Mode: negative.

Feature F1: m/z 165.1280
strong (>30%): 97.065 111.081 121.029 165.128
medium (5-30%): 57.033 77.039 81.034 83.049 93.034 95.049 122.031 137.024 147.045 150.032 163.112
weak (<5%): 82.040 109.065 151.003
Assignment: Ion formula probably C11H17O-. The call may need more than this one scan. Collision energy 27.5.

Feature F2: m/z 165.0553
strong (>30%): 147.045
medium (5-30%): 119.049 121.029 129.034 146.037 148.048 165.055
weak (<5%): 91.054 93.034 101.039 120.053 130.042 135.045 137.024 145.029 150.032 151.003
Assignment: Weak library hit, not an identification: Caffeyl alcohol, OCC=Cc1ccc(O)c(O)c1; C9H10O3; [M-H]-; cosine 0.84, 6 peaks. Candidate ion formulas, none certain: C9H9O3-, score 0.91. Under C9H9O3-: fragment formulas: 147.045 C9H7O2-, 135.045 C8H7O2-, 129.034 C9H5O-, 121.029 C7H5O2-, 119.049 C8H7O-. Losses from the precursor: H2O to 147.045, 2 H2O to 129.034, CH2O2 to 119.049. Collision energy 27.5.

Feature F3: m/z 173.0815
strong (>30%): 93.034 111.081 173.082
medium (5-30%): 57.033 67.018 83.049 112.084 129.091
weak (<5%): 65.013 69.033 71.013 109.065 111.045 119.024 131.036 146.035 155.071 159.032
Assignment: Ion formula probably C8H13O4-. The call may need more than this one scan. Estimated probability 0.77. Collision energy 27.5.
Peaks: 111.045 C6H7O2- (C2H6O2 lost); 111.081 C7H11O- (CH2O3 lost); 129.091 C7H13O2- (CO2 lost); 173.082 C8H13O4- (precursor)
Structure candidates for C8H14O4 [M-H]-, most likely first: Suberic acid, O=C(O)CCCCCCC(=O)O, p=0.15; 3-hydroxy-7-oxooctanoic acid, CC(=O)CCCC(O)CC(=O)O, p=0.05; something else, p=0.80

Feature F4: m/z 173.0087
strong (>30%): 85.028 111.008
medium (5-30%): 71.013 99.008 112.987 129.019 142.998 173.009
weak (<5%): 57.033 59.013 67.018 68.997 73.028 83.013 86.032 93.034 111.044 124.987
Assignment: Losses from the precursor: CH2O to 142.998, CO2 to 129.019, C2H4O2 to 112.987. Collision energy 27.5.

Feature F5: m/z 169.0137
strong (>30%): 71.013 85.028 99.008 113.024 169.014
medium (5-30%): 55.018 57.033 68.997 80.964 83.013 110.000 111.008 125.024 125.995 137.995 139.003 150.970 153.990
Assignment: Losses from the precursor: CH2O to 139.003, CO2 to 125.024, C3H2O3 to 83.013. Collision energy 27.5.

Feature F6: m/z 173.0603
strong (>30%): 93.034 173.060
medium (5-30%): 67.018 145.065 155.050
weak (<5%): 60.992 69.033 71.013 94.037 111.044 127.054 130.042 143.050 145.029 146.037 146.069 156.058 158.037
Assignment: Losses from the precursor: H2O to 155.050, CO to 145.065, CH2O to 143.050. Collision energy 27.5.

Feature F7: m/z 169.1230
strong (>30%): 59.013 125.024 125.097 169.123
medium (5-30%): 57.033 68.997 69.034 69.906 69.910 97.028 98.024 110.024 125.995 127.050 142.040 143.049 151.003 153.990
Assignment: Ion formula probably C10H17O2-. Collision energy 27.5.

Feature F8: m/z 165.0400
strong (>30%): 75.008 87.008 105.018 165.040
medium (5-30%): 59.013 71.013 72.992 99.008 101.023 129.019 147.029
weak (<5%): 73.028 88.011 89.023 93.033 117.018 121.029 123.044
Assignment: Ion formula probably C5H9O6-. The call may need more than this one scan. Collision energy 27.5.

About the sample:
Organism listed for the study: Lespedeza thunbergii subsp. Formosa
Mass spectrometer: Q Exactive
Study: Reference metabolome of Lespedeza thunbergii subsp. Formosa, several tissues, redundant spectra removed
